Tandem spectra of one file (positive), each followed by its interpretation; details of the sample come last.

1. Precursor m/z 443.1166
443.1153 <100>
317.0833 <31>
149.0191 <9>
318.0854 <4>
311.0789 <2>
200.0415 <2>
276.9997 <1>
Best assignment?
Likely Cc1occc(=O)c1OC1OC(COC2OCC(O)(CO)C2O)C(O)C(O)C1O or a close isomer (C17H24O12, [M+Na]+). This scan alone may not settle the call. tR 0.7 min.
Chance of each structure for C17H24O12 [M+Na]+: Cc1occc(=O)c1OC1OC(COC2OCC(O)(CO)C2O)C(O)C(O)C1O 0.11 | Cc1occc(=O)c1OC1OC(COC2OCC(O)C(O)C2O)C(O)C(O)C1O 0.10 | not listed 0.79
Peaks: m/z 443.1153 C17H24NaO12+ precursor | m/z 149.0191 C6H6NaO3+

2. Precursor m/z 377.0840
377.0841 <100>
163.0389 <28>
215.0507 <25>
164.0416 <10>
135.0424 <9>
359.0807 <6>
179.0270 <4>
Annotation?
[M+Na]+ of C16H18O9; best candidate, uncertain: Chlorogenic Acid, O=C(C=Cc1ccc(O)c(O)c1)OC1CC(O)(C(=O)O)CC(O)C1O. tR 2.1 min.
Chance of each structure for C16H18O9 [M+Na]+: Chlorogenic Acid, O=C(C=Cc1ccc(O)c(O)c1)OC1CC(O)(C(=O)O)CC(O)C1O 0.53 | Cryptochlorogenic acid, O=C(C=Cc1ccc(O)c(O)c1)OC1C(O)CC(O)(C(=O)O)CC1O 0.13 | 1-Caffeoylquinic acid, O=C(C=Cc1ccc(O)c(O)c1)OC1(C(=O)O)CC(O)C(O)C(O)C1 0.05 | not listed 0.29
Peaks: m/z 377.0841 C16H18NaO9+ precursor | m/z 215.0507 C7H12NaO6+ | m/z 163.0389 C9H7O3+ | m/z 135.0424 C8H7O2+

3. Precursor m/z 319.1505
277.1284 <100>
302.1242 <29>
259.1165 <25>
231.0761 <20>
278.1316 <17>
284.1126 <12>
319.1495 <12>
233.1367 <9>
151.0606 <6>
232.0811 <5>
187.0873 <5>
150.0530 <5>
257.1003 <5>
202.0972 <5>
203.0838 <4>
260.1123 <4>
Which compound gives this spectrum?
Best ion formula, uncertain: C14H19N6O3+. tR 2.1 min.
Peaks: m/z 319.1495 C14H19N6O3+ precursor | m/z 302.1242 C14H16N5O3+ (loss of NH3) | m/z 284.1126 C14H14N5O2+ (loss of H2O + NH3) | m/z 277.1284 C13H17N4O3+ (loss of CH2N2) | m/z 260.1123 C12H14N5O2+ (loss of C2H5NO) | m/z 259.1165 C13H15N4O2+ (loss of CH4N2O) | m/z 257.1003 C13H13N4O2+ (loss of CH6N2O) | m/z 233.1367 C12H17N4O+ (loss of C2H2N2O2) | m/z 231.0761 C12H11N2O3+ (loss of C2H8N4) | m/z 202.0972 C11H12N3O+ | m/z 151.0606 C6H7N4O+ | m/z 150.0530 C8H8NO2+

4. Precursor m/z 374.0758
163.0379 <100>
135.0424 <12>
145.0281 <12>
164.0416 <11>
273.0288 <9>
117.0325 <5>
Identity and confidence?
Formula: undetermined. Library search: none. tR 2.1 min.

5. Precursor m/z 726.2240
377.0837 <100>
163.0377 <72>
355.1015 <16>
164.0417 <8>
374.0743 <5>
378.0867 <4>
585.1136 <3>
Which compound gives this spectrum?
[2M+NH4]+ of C16H18O9; best candidate, uncertain: Chlorogenic Acid, O=C(C=Cc1ccc(O)c(O)c1)OC1CC(O)(C(=O)O)CC(O)C1O. This ion alone may not settle the call. tR 2.2 min.
Peaks: m/z 377.0837 C18H17O9+ | m/z 355.1015 C16H19O9+ | m/z 163.0377 C9H7O3+

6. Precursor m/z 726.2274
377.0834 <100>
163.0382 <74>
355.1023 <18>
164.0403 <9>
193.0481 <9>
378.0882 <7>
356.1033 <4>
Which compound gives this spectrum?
[2M+NH4]+ of C16H18O9; best candidate, uncertain: Chlorogenic Acid, O=C(C=Cc1ccc(O)c(O)c1)OC1CC(O)(C(=O)O)CC(O)C1O. This ion alone may not settle the call. tR 2.3 min.
Peaks: m/z 377.0834 C18H17O9+ | m/z 193.0481 C10H9O4+ | m/z 163.0382 C9H7O3+

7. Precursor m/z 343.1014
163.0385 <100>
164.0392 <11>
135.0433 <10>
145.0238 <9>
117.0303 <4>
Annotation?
Likely Caffeic acid hexoside, O=C(C=Cc1ccc(O)c(O)c1)OC1OC(CO)C(O)C(O)C1O or a close isomer (C15H18O9, [M+H]+). tR 2.4 min.
Chance of each structure for C15H18O9 [M+H]+: Caffeic acid hexoside, O=C(C=Cc1ccc(O)c(O)c1)OC1OC(CO)C(O)C(O)C1O 0.30 | Caffeic acid 3-glucoside, O=C(O)C=Cc1ccc(O)c(OC2OC(CO)C(O)C(O)C2O)c1 0.04 | not listed 0.66
Peaks: m/z 163.0385 C9H7O3+ | m/z 135.0433 C8H7O2+

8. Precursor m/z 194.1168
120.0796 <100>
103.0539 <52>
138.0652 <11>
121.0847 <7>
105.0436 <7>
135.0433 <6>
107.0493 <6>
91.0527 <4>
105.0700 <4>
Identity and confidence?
[M+H]+ of C11H15NO2; best candidate, uncertain: Ethyl L-phenylalanate, CCOC(=O)C(N)Cc1ccccc1. tR 3.2 min.
Chance of each structure for C11H15NO2 [M+H]+: Ethyl L-phenylalanate, CCOC(=O)C(N)Cc1ccccc1 0.63 | not listed 0.37
Peaks: m/z 135.0433 C8H7O2+ (loss of C3H9N) | m/z 120.0796 C8H10N+ (loss of C3H6O2) | m/z 107.0493 C7H7O+ (loss of C4H9NO) | m/z 103.0539 C8H7+ (loss of C3H9NO2) | m/z 91.0527 C7H7+

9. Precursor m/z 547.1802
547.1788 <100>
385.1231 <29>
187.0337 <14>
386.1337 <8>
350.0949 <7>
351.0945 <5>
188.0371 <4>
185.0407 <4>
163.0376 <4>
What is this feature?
Tentatively COc1cc(C(O)C(CO)Oc2ccc(C=CCO)cc2OC2OC(CO)C(O)C(O)C2O)ccc1O or a related isomer (C25H32O12, [M+Na]+). tR 3.2 min.
Chance of each structure for C25H32O12 [M+Na]+: COc1cc(C(O)C(CO)Oc2ccc(C=CCO)cc2OC2OC(CO)C(O)C(O)C2O)ccc1O 0.07 | COc1cc(C(O)C(O)COc2ccc(C=COC3OC(CO)C(O)C(O)C3O)cc2OC)ccc1O 0.05 | not listed 0.88
Peaks: m/z 547.1788 C25H32NaO12+ precursor | m/z 385.1231 C19H22NaO7+ | m/z 187.0337 C9H8NaO3+ | m/z 185.0407 C6H10NaO5+ | m/z 163.0376 C9H7O3+

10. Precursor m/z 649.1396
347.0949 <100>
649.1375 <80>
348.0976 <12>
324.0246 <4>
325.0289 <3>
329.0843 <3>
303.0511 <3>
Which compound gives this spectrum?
Likely Quercetin 3-O-sophoroside, O=c1c(OC2OC(CO)C(O)C(O)C2OC2OC(CO)C(O)C(O)C2O)c(-c2ccc(O)c(O)c2)oc2cc(O)cc(O)c12 or a close isomer (C27H30O17, [M+Na]+). tR 3.5 min.
Chance of each structure for C27H30O17 [M+Na]+: Quercetin 3-gentiobioside, O=c1c(OC2OC(COC3OC(CO)C(O)C(O)C3O)C(O)C(O)C2O)c(-c2ccc(O)c(O)c2)oc2cc(O)cc(O)c12 0.10 | Quercetin 3-O-sophoroside, O=c1c(OC2OC(CO)C(O)C(O)C2OC2OC(CO)C(O)C(O)C2O)c(-c2ccc(O)c(O)c2)oc2cc(O)cc(O)c12 0.03 | not listed 0.87

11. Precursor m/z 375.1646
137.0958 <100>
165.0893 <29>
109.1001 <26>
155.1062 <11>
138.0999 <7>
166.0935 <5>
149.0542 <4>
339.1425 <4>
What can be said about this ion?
Best ion formula, uncertain: C17H27O9+. tR 3.7 min.
Peaks: m/z 339.1425 C17H23O7+ (loss of 2 H2O) | m/z 165.0893 C10H13O2+ | m/z 155.1062 C9H15O2+ | m/z 137.0958 C9H13O+ | m/z 109.1001 C8H13+

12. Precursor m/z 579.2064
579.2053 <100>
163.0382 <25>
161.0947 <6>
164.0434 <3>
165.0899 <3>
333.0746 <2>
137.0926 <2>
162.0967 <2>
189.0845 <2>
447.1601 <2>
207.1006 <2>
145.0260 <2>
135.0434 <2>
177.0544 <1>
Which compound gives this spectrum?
Best ion formula, uncertain: C28H35O13+. tR 4.3 min.
Peaks: m/z 579.2053 C28H35O13+ precursor | m/z 447.1601 C23H27O9+ | m/z 207.1006 C12H15O3+ | m/z 177.0544 C10H9O3+ | m/z 165.0899 C10H13O2+ | m/z 163.0382 C9H7O3+ | m/z 161.0947 C11H13O+ | m/z 145.0260 C9H5O2+ | m/z 135.0434 C8H7O2+

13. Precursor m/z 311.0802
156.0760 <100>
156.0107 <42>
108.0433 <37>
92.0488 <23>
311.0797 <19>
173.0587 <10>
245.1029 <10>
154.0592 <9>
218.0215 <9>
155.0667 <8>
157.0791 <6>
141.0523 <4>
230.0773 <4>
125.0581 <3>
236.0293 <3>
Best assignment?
[M+H]+ of C12H14N4O4S, probably Sulfadimethoxine, COc1cc(NS(=O)(=O)c2ccc(N)cc2)nc(OC)n1. tR 4.4 min.
Chance of each structure for C12H14N4O4S [M+H]+: Sulfadimethoxine, COc1cc(NS(=O)(=O)c2ccc(N)cc2)nc(OC)n1 0.79 | sulphamoprine, COc1cc(OC)nc(NS(=O)(=O)c2ccc(N)cc2)n1 0.09 | Sulfadoxine, COc1ncnc(NS(=O)(=O)c2ccc(N)cc2)c1OC 0.05 | not listed 0.07
Peaks: m/z 311.0797 C12H15N4O4S+ precursor | m/z 245.1029 C12H13N4O2+ (loss of H2O2S) | m/z 218.0215 C6H8N3O4S+ from *S(=O)(=O)Nc1cc(OC)nc(OC)n1 | m/z 156.0760 C6H10N3O2+ from *Nc1cc(OC)nc(OC)n1 | m/z 156.0107 C6H6NO2S+ from *S(=O)(=O)c1ccc(N)cc1 | m/z 154.0592 C6H8N3O2+ from *Nc1cc(OC)nc(OC)n1 | m/z 108.0433 C6H6NO+ | m/z 92.0488 C6H6N+ from *c1ccc(N)cc1

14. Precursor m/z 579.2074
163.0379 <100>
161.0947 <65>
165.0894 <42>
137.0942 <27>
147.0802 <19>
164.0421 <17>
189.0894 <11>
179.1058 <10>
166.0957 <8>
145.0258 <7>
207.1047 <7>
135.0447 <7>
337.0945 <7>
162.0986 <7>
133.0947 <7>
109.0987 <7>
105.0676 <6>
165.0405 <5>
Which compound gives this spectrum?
Best ion formula, uncertain: C28H35O13+. tR 4.5 min.
Peaks: m/z 337.0945 C9H21O13+ | m/z 189.0894 C12H13O2+ | m/z 179.1058 C11H15O2+ | m/z 165.0894 C10H13O2+ | m/z 163.0379 C9H7O3+ | m/z 161.0947 C11H13O+ | m/z 147.0802 C10H11O+ | m/z 137.0942 C9H13O+ | m/z 135.0447 C8H7O2+

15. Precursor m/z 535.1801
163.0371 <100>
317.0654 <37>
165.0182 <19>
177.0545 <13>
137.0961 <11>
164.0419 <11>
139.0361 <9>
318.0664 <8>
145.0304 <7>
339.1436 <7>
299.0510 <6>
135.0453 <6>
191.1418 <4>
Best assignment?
Likely formula C26H30O12 ([M+H]+, ion C26H31O12+). This scan alone may not settle the call. tR 4.5 min.
Peaks: m/z 339.1436 C17H23O7+ | m/z 317.0654 C16H13O7+ | m/z 299.0510 C16H11O6+ | m/z 191.1418 C13H19O+ | m/z 177.0545 C10H9O3+ | m/z 165.0182 C8H5O4+ | m/z 163.0371 C9H7O3+ | m/z 137.0961 C9H13O+

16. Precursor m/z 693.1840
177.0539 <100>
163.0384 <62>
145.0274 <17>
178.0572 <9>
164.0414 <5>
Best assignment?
Tentatively COc1cc(C=CC(=O)OC2C(OC(=O)C=Cc3ccc(O)c(O)c3)CC(O)(C(=O)O)CC2OC(=O)C=Cc2ccc(O)c(O)c2)ccc1O or a related isomer (C35H32O15, [M+H]+). tR 4.5 min.
Chance of each structure for C35H32O15 [M+H]+: COc1cc(C=CC(=O)OC2C(OC(=O)C=Cc3ccc(O)c(O)c3)CC(O)(C(=O)O)CC2OC(=O)C=Cc2ccc(O)c(O)c2)ccc1O 0.36 | COc1cc(C=CC(=O)OC2CC(O)(C(=O)O)CC(OC(=O)C=Cc3ccc(O)c(O)c3)C2OC(=O)C=Cc2ccc(O)c(O)c2)ccc1O (in silico) 0.09 | not listed 0.55
Peaks: m/z 177.0539 C10H9O3+ | m/z 163.0384 C9H7O3+ | m/z 145.0274 C9H5O2+

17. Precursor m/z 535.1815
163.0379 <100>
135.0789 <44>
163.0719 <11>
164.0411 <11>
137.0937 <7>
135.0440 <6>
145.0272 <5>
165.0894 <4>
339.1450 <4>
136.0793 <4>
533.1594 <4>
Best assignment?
Best ion formula, uncertain: C26H31O12+. tR 4.6 min.
Peaks: m/z 165.0894 C10H13O2+ | m/z 163.0379 C9H7O3+ | m/z 145.0272 C9H5O2+ | m/z 137.0937 C9H13O+ | m/z 135.0789 C9H11O+ | m/z 135.0440 C8H7O2+

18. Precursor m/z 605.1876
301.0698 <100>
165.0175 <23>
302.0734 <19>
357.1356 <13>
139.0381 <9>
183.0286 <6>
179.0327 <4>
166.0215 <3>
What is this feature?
Best ion formula, uncertain: C29H33O14+. tR 4.8 min.
Chance of each structure for C29H32O14 [M+H]+: CC(C)=CCc1c(OC2OC(COC(=O)CC(=O)O)C(O)C(O)C2O)cc(O)c2c1OC(c1ccc(O)cc1)C(O)C2=O 0.21 | not listed 0.79
Peaks: m/z 357.1356 C13H25O11+ | m/z 301.0698 C16H13O6+ | m/z 183.0286 C8H7O5+ | m/z 165.0175 C8H5O4+ | m/z 139.0381 C7H7O3+

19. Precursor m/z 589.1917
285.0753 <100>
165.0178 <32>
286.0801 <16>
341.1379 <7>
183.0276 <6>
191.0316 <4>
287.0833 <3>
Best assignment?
Likely formula C29H32O13 ([M+H]+, ion C29H33O13+). Class: Flavonoids. tR 5.4 min.
Peaks: m/z 341.1379 C20H21O5+ | m/z 285.0753 C16H13O5+ | m/z 191.0316 C10H7O4+ | m/z 183.0276 C8H7O5+ | m/z 165.0178 C8H5O4+

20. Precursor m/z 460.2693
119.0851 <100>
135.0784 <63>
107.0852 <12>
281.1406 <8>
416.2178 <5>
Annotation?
Best ion formula, uncertain: C26H38NO6+. This scan alone may not settle the call. tR 6.3 min.
Peaks: m/z 135.0784 C9H11O+ | m/z 119.0851 C9H11+ | m/z 107.0852 C8H11+

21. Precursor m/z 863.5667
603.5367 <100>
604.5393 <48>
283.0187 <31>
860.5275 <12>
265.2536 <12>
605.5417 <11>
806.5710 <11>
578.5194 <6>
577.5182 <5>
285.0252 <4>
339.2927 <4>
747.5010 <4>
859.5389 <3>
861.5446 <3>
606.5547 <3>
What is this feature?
Best ion formula, uncertain: C45H84O13P+. tR 6.9 min.

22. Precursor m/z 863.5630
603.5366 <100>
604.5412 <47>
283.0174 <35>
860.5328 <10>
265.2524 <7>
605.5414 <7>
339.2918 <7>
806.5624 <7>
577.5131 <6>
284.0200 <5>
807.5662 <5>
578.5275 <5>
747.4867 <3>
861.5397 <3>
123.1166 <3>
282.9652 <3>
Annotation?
Best ion formula, uncertain: C45H84O13P+. tR 6.9 min.

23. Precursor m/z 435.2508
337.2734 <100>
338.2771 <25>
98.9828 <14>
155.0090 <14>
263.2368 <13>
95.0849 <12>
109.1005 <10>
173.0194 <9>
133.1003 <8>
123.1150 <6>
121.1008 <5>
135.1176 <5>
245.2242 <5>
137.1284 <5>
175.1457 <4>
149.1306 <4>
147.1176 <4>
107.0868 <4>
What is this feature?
Tentatively the lipid LPA 18:2 (C21H39O7P, [M+H]+). tR 7.1 min.
Peaks: m/z 337.2734 C21H37O3+ (loss of H3PO4) | m/z 263.2368 C18H31O+ | m/z 245.2242 C18H29+ | m/z 175.1457 C13H19+ | m/z 173.0194 C3H10O6P+ | m/z 155.0090 C3H8O5P+ | m/z 133.1003 C10H13+ | m/z 123.1150 C9H15+ | m/z 121.1008 C9H13+ | m/z 109.1005 C8H13+ | m/z 98.9828 H4O4P+ | m/z 95.0849 C7H11+

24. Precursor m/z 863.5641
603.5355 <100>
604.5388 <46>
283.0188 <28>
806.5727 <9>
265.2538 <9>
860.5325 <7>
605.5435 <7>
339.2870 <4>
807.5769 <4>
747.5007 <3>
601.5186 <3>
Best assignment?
Likely formula C45H83O13P ([M+H]+, ion C45H84O13P+). tR 7.2 min.
Peaks: m/z 603.5355 C39H71O4+ | m/z 339.2870 C21H39O3+ | m/z 283.0188 C8H12O9P+

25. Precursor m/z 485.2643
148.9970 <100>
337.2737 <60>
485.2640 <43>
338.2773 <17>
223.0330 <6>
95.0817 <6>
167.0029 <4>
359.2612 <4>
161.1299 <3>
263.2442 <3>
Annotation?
Tentatively CCCCCC=CCC=CCCCCCCCC(=O)OCC(O)COP(=O)(O)OCC or a related isomer (C23H43O7P, [M+Na]+). tR 7.4 min.
Chance of each structure for C23H43O7P [M+Na]+: CCCCCC=CCC=CCCCCCCCC(=O)OCC(O)COP(=O)(O)OCC 0.35 | CCCCCC=CCC=CCCCCCCCC(=O)OCC(O)COP(=O)(OC)OC (in silico) 0.07 | not listed 0.58
Peaks: m/z 485.2640 C23H43NaO7P+ precursor | m/z 337.2737 C21H37O3+ | m/z 148.9970 C2H7NaO4P+

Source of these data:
Source given for the study: food metagenome
MS platform: maXis
Preparation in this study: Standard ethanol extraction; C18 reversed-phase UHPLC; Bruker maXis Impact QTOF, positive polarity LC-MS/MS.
Extract: ethanol
Method: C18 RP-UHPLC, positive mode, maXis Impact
Data set: GFOP - Food - Plate20 fruit/veg
Tags: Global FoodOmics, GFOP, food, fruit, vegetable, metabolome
